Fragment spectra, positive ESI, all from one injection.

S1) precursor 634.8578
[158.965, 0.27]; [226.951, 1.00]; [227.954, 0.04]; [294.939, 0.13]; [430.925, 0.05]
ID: Reads as inorganic or metal-containing ion. RT = 50.6 min

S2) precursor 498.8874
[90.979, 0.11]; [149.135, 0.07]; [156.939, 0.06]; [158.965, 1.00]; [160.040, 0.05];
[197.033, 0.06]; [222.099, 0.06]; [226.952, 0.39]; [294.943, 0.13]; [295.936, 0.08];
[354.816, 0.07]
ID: Reads as inorganic or metal-containing ion. RT = 50.7 min

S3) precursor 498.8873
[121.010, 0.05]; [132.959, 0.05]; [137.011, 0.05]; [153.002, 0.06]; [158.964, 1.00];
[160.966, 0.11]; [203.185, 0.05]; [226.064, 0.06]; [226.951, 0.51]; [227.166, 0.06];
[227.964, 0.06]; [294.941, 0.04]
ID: Reads as inorganic or metal-containing ion. RT = 50.7 min

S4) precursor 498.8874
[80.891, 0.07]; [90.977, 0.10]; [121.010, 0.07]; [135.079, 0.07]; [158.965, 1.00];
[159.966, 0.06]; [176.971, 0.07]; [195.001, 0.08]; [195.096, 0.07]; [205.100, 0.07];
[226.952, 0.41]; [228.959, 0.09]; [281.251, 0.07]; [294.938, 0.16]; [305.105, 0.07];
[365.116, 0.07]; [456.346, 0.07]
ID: Reads as inorganic or metal-containing ion. RT = 50.7 min

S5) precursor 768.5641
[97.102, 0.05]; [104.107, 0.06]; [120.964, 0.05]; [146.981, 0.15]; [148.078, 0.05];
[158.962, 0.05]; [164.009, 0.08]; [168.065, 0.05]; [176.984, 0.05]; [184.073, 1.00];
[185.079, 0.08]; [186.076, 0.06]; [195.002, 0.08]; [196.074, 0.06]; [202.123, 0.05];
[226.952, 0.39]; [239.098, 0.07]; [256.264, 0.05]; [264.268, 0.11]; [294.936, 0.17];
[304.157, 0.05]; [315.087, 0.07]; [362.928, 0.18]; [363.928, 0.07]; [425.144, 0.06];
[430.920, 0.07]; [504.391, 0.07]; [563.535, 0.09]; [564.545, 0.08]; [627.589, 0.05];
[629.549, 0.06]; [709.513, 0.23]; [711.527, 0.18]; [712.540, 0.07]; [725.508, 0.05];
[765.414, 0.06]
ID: Tentative composition C41H80NNaO8P+. This ion alone may not settle the call. RT = 50.9 min.
Annotated peaks: 97.102 = C7H13+ | 104.107 = C5H14NO+ | 146.981 = C2H5NaO4P+ | 168.065 = C8H10NO3+ | 202.123 = C13H16NO+ | 256.264 = C16H34NO+ | 629.549 = C39H74NaO4+ | 725.508 = C39H75NaO8P+

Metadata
Source: Pseudomonas aeruginosa
Mass spectrometer: maXis
Preparation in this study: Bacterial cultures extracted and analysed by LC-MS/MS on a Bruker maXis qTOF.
This injection: genotype: wild type; strain: PAO1
Data set: Paeruginosa PAO1 - PhzF2 metabolomics
Repository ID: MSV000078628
